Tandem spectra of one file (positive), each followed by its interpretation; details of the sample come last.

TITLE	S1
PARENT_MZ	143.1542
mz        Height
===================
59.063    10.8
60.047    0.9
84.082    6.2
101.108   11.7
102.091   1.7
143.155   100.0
Likely formula C8H18N2 ([M+H]+, ion C8H19N2+). Class: Organonitrogen compounds. tR 674 s.
Structure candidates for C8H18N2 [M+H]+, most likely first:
N,N'-di(propan-2-yl)ethene-1,2-diamine, CC(C)NC=CNC(C)C: 6%
N,N'-di(propan-2-yl)ethanimidamide, CC(=NC(C)C)NC(C)C: 6%
other: 88%
Peak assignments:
143.155 C8H19N2+ (precursor)
101.108 C5H13N2+
84.082 C5H10N+

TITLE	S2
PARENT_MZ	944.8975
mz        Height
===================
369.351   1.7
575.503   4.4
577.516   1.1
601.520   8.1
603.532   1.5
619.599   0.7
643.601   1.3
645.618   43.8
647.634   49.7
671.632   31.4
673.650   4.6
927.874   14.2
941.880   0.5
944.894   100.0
Best ion formula, uncertain: C61H118NO5+. tR 684 s.
Peak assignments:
944.894 C61H118NO5+ (precursor)
927.874 C61H115O5+
673.650 C45H85O3+
671.632 C45H83O3+
647.634 C43H83O3+
645.618 C43H81O3+
575.503 C37H67O4+

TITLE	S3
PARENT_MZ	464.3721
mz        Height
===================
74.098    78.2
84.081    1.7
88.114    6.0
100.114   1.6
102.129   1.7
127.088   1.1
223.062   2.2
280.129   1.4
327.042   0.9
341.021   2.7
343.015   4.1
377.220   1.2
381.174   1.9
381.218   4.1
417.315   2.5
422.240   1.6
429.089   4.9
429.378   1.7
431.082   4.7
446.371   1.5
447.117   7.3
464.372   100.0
Best ion formula, uncertain: C28H50NO4+. This scan alone may not settle the call. tR 685 s.

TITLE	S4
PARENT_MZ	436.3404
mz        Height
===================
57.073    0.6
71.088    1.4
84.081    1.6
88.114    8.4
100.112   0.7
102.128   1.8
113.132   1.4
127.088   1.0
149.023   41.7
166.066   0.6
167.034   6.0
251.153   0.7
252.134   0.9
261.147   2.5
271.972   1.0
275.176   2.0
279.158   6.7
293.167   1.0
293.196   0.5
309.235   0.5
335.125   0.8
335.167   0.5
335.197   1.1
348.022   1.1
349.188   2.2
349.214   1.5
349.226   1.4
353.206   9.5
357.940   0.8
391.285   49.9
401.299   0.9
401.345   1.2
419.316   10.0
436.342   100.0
Best ion formula, uncertain: C26H46NO4+. tR 697 s.
Peak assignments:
436.342 C26H46NO4+ (precursor)
419.316 C26H43O4+
391.285 C24H39O4+
279.158 C16H23O4+
167.034 C8H7O4+
149.023 C8H5O3+

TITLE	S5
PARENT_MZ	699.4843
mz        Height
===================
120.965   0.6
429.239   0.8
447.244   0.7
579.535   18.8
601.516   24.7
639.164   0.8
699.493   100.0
Ranked ion formulas (unconfirmed): C39H73O6P2+ (87% of fragment height). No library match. tR 729 s.

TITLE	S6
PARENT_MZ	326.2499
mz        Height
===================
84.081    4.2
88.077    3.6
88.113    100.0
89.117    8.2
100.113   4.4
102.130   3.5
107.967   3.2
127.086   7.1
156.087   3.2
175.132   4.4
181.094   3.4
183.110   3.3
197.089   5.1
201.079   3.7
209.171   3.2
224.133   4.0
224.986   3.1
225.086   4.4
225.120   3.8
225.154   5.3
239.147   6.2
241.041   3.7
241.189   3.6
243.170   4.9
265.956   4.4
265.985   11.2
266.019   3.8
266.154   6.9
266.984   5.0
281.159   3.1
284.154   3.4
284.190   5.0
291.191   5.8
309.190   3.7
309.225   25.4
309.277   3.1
Precursor loses NH3 to 309.225. By mass alone: 88.113 C5H14N+. Ranked ion formulas (unconfirmed): C22H32NO+ (25% of fragment height). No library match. tR 735 s.

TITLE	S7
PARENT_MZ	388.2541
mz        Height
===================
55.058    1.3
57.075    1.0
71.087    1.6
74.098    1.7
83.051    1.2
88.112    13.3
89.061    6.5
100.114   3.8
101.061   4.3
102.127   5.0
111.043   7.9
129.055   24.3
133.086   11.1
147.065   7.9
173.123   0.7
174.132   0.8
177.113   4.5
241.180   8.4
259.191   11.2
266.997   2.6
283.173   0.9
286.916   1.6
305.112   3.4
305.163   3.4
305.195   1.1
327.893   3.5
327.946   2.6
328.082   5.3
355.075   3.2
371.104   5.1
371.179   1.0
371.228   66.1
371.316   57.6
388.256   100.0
Best ion formula, uncertain: C16H38NO9+. tR 765 s.
Peak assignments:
388.256 C16H38NO9+ (precursor)
371.228 C16H35O9+
259.191 C14H27O4+
241.180 C14H25O3+
177.113 C8H17O4+
147.065 C6H11O4+
133.086 C6H13O3+
129.055 C6H9O3+
111.043 C6H7O2+
101.061 C5H9O2+
89.061 C4H9O2+

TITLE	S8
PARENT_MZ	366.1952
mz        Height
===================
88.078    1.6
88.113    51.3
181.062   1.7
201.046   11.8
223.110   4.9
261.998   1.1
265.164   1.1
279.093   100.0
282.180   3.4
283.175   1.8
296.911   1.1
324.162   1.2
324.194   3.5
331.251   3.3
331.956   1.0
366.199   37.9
By mass alone: 88.113 C5H14N+. Ranked ion formulas (unconfirmed): C25H24N3+ (67% of fragment height). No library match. tR 791 s.

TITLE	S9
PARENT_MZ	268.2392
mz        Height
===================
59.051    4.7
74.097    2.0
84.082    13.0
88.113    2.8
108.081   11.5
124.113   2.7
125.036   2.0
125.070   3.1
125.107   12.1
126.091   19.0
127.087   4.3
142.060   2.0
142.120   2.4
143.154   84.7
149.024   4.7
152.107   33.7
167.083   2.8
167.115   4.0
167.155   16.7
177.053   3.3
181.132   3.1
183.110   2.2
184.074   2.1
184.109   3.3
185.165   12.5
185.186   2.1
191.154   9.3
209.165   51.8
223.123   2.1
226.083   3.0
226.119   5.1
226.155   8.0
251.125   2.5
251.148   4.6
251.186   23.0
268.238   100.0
Precursor loses C3H9N to 209.165. By mass alone: 167.155 C10H19N2+, 143.154 C8H19N2+, 108.081 C7H10N+, 84.082 C5H10N+. Ranked ion formulas (unconfirmed): C15H30N3O+ (69% of fragment height). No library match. tR 794 s.

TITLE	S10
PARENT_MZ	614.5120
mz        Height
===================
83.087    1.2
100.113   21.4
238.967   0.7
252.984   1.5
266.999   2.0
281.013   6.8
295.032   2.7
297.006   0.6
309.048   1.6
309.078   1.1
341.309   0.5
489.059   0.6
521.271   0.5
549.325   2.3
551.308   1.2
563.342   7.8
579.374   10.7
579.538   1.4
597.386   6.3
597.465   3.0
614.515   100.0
By mass alone: 100.113 C6H14N+, 83.087 C6H11+. Formula: undetermined. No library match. tR 799 s.

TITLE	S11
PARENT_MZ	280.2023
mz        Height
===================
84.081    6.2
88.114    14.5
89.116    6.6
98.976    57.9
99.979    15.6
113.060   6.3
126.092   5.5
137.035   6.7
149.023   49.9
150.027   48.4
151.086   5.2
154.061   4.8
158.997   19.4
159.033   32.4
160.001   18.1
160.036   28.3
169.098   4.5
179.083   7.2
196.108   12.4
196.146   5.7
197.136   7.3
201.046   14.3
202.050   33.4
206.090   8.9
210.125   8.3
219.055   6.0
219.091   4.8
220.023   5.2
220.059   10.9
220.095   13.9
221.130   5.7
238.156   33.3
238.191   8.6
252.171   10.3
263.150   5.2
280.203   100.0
Precursor loses C2H4 to 252.171, C2H2O to 238.191, C3H6 to 238.156. By mass alone: 84.081 C5H10N+. Formula: undetermined. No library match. tR 816 s.

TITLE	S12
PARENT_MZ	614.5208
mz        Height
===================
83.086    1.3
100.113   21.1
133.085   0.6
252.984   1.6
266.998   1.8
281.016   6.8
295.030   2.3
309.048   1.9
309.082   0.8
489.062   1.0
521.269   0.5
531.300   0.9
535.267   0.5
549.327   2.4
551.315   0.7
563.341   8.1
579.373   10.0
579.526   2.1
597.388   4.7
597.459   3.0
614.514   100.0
By mass alone: 100.113 C6H14N+, 83.086 C6H11+. Formula: undetermined. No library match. tR 824 s.

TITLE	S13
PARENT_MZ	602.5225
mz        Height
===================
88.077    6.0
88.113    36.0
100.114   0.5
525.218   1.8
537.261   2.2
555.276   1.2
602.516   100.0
By mass alone: 88.113 C5H14N+, 88.077 C4H10NO+. Formula: undetermined. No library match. tR 842 s.

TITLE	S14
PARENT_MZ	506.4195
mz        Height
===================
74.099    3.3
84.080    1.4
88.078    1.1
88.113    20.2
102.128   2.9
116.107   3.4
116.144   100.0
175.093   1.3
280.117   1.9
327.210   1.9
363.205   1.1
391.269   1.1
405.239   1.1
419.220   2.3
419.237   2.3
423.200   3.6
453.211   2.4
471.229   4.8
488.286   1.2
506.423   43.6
Ranked ion formulas (unconfirmed): C31H56NO4+ (49% of fragment height). Under C31H56NO4+: peaks explained: 116.144 C7H18N+, 88.113 C5H14N+. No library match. tR 878 s.

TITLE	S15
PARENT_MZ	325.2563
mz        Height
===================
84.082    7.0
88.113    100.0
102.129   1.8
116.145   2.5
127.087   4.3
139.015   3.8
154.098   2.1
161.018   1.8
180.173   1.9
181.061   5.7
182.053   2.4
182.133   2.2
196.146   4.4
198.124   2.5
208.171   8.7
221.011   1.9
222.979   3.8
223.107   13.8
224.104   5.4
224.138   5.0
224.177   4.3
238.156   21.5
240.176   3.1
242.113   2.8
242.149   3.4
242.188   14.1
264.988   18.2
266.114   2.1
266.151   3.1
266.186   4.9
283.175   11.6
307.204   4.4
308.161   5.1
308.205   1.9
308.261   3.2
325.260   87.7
By mass alone: 88.113 C5H14N+, 84.082 C5H10N+. Formula: undetermined. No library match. tR 885 s.

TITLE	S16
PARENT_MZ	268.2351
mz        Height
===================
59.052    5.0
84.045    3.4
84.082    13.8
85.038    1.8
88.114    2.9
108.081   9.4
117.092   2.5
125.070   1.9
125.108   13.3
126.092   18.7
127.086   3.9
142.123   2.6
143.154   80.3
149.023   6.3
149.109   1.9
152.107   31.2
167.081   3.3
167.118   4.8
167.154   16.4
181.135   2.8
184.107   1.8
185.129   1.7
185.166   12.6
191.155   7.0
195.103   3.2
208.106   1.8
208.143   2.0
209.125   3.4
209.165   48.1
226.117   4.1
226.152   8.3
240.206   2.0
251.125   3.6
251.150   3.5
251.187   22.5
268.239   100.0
By mass alone: 143.154 C8H19N2+. Formula: undetermined. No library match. tR 902 s.

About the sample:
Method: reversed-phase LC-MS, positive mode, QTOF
Run type: pooled QC
Title: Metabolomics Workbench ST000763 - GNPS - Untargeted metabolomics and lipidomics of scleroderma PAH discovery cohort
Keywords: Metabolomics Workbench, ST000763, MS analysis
